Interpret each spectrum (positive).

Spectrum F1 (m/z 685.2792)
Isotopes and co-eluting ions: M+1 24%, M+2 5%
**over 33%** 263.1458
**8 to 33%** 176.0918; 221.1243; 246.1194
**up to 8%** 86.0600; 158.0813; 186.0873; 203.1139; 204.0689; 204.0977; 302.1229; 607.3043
No confident formula. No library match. Elutes at 26.1 min.

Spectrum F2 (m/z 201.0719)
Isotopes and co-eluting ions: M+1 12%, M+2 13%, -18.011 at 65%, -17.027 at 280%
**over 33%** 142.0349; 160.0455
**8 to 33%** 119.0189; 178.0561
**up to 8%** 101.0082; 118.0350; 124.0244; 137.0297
Probably not a sample metabolite as such: magnesium adduct ion, MgC6H13N2O4+. Elutes at 27.6 min.

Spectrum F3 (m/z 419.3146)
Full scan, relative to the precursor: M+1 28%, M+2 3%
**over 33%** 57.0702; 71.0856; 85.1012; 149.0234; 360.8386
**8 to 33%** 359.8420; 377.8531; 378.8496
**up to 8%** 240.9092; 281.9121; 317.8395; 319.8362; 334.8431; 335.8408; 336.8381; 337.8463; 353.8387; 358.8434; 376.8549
C26H43O4+; most likely C26H42O4 as [M+H]+. No structure assigned. The call may need more than this one scan. Elutes at 29.7 min.

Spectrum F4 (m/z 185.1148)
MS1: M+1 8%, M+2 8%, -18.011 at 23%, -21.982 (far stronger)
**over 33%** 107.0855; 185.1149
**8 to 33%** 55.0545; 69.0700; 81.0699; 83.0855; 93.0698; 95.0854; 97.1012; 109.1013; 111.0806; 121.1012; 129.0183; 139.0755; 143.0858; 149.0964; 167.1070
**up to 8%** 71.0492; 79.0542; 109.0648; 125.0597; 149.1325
Fragments with one fitting formula: 125.0597 C7H9O2+, 111.0806 C7H11O+, 109.0648 C7H9O+. No confident formula. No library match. Elutes at 38.7 min.

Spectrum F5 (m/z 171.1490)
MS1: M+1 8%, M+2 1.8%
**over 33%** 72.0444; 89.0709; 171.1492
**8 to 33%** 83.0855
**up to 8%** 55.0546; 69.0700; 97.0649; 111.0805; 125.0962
Fragment formulas: 89.0709 C3H9N2O+, 83.0855 C6H11+, 72.0444 C3H6NO+, 55.0546 C4H7+. C9H19N2O+; most likely C9H18N2O as [M+H]+. No structure assigned. Elutes at 39.3 min.
Structure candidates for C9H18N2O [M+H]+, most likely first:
- 3-Cyclohexyl-1,1-dimethylurea, CN(C)C(=O)NC1CCCCC1: 28%
- other: 72%

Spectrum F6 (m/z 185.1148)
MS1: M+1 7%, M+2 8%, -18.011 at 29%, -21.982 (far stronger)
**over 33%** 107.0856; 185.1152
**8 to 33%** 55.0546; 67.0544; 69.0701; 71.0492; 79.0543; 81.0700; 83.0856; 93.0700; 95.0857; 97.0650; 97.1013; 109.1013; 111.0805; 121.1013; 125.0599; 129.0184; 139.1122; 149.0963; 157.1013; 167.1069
Fragments with one fitting formula: 125.0599 C7H9O2+, 111.0805 C7H11O+. No confident formula. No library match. Elutes at 41.4 min.

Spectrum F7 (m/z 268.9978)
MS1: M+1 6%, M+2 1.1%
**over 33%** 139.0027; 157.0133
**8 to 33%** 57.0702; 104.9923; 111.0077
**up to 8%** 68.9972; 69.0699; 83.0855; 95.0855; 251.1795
Fragments with one fitting formula: 111.0077 C5H3O3+, 57.0702 C4H9+. Ranked ion formulas (unconfirmed): C6H10N2O6PS+ (score 0.25, explains 73%); C7H11O7P2+ (score 0.15, explains 72%). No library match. Elutes at 43.1 min.

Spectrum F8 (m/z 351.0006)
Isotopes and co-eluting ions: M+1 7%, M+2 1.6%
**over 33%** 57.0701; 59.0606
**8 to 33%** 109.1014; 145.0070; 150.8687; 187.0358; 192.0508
Fragments with one fitting formula: 109.1014 C8H13+, 59.0606 C2H7N2+, 57.0701 C4H9+. No confident formula. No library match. Elutes at 43.1 min.

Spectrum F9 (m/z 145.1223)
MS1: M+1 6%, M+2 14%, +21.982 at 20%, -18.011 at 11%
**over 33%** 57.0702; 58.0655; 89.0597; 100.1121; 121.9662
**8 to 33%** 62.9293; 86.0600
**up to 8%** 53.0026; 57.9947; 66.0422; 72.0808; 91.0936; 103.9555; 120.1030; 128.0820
Mass differences fit C4H8 to 89.0597. Composition C8H17O2+; not identified further. This scan alone may not settle the call. Some main peaks are unassigned, so the spectrum may be mixed. Elutes at 43.8 min.

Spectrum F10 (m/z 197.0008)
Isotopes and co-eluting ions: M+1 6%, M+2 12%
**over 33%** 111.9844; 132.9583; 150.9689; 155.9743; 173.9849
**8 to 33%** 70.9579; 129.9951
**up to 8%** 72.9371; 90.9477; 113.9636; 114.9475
Reads as inorganic or metal-containing ion. Elutes at 44.4 min.

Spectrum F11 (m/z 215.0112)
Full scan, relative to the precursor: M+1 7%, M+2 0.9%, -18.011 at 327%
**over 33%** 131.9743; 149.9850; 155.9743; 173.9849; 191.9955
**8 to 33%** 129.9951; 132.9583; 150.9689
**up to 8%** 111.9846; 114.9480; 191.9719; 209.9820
Reads as inorganic or metal-containing ion. Elutes at 44.4 min.

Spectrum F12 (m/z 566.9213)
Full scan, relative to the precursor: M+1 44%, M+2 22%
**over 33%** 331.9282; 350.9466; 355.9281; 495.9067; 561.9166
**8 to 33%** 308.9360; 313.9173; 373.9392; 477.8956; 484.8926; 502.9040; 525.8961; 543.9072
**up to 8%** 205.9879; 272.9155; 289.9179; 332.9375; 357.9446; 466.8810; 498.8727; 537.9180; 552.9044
Reads as inorganic or metal-containing ion. Elutes at 44.4 min.

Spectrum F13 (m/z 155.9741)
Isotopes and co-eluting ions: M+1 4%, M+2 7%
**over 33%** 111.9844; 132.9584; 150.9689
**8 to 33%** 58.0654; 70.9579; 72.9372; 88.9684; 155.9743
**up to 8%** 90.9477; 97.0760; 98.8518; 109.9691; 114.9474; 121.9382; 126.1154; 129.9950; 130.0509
Reads as inorganic or metal-containing ion. Elutes at 44.5 min.

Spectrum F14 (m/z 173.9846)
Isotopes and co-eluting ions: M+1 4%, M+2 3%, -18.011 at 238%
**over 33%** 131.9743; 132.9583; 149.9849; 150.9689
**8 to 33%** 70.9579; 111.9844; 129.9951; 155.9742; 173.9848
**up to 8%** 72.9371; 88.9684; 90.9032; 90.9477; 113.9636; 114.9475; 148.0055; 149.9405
Reads as inorganic or metal-containing ion. Elutes at 44.5 min.

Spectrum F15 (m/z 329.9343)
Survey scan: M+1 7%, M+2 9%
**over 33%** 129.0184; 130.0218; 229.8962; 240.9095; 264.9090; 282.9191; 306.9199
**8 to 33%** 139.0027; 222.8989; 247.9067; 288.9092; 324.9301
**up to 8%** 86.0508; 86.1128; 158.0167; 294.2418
Reads as inorganic or metal-containing ion. Elutes at 44.6 min.

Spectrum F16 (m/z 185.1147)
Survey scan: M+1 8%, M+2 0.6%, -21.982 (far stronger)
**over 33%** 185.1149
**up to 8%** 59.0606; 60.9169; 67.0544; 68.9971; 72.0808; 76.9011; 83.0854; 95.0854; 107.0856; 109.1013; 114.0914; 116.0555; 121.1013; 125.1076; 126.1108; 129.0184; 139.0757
Fragments with one fitting formula: 125.1076 C7H13N2+, 114.0914 C6H12NO+. No confident formula. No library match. Elutes at 45.0 min.

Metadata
Organism: Mus musculus
Mass spectrometer: Thermo Exactive Plus Orbitrap
Time: 9 h
Genotype: wild type
Treatment: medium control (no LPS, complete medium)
Method: HILIC, positive mode
Material: bone marrow-derived macrophages
Run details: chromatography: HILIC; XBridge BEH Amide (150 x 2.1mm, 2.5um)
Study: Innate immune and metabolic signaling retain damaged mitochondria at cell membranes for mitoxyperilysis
